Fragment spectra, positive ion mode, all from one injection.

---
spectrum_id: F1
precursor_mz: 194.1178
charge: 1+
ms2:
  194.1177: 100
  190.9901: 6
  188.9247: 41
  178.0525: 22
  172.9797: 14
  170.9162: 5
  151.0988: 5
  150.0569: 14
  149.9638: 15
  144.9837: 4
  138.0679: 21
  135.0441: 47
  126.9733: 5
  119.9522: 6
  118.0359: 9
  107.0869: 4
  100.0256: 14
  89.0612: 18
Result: Best ion formula, uncertain: C11H16NO2+. It comes off at 0.1 min.

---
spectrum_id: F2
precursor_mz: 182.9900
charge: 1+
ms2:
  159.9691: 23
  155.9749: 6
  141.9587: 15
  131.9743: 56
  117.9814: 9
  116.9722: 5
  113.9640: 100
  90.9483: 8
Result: Reads as inorganic or metal-containing ion. It comes off at 0.1 min.

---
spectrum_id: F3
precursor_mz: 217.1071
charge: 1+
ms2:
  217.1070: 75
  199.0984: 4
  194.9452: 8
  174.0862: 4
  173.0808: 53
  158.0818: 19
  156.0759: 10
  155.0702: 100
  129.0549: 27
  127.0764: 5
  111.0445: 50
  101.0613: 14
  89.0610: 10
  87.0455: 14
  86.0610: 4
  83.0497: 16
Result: Best ion formula, uncertain: C10H17O5+. This spectrum alone may not be enough to confirm it. It comes off at 0.1 min.
Fragment ions: 83.0497 C5H7O+; 111.0445 C6H7O2+; 127.0764 C7H11O2+ (loss of C3H6O3); 129.0549 C6H9O3+ (loss of C4H8O2); 155.0702 C8H11O3+ (loss of C2H6O2); 173.0808 C8H13O4+ (loss of C2H4O); 217.1070 C10H17O5+ precursor
Ranked candidates for C10H16O5 [M+H]+: Lactone G (AA-DEG), O=C1CCCCC(=O)OCCOCCO1, p=45%; other, p=55%

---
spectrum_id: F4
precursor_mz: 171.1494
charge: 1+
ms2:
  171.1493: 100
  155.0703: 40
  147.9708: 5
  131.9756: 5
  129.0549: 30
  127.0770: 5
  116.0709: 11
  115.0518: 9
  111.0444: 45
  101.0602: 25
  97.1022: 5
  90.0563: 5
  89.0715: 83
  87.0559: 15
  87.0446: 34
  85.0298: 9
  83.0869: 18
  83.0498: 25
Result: Best ion formula, uncertain: C9H19N2O+. It comes off at 0.1 min.

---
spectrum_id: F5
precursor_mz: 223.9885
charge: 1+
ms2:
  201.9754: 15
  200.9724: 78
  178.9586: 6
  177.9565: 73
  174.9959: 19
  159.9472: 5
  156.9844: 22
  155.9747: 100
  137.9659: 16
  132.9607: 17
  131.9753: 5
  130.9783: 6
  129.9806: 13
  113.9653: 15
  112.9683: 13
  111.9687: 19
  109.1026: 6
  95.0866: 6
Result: Reads as inorganic or metal-containing ion. It comes off at 0.2 min.

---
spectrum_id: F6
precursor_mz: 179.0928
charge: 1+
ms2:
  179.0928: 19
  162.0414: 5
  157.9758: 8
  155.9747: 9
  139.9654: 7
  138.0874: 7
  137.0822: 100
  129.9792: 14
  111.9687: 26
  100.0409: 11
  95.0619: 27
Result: Best ion formula, uncertain: C8H11N4O+. It comes off at 0.2 min.
Fragment ions: 137.0822 C6H9N4+ (loss of C2H2O); 179.0928 C8H11N4O+ precursor

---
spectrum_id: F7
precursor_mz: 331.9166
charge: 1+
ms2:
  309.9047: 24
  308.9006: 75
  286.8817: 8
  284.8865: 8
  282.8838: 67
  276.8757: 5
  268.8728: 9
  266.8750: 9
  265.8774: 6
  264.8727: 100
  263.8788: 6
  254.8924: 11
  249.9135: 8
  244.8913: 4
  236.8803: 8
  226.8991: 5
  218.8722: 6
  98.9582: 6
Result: Reads as inorganic or metal-containing ion. It comes off at 0.2 min.

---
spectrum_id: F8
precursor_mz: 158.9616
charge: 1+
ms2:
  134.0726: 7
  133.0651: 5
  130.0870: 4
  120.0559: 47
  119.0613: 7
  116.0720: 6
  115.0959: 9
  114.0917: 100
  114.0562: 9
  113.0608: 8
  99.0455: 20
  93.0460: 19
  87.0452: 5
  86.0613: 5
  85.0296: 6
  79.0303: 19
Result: Formula: undetermined. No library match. It comes off at 0.2 min.

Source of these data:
Organism: Zea mays
Instrument: Q-Exactive
Method: Q-Exactive LC-MS/MS
Dataset: 3D-Maize I
Accession: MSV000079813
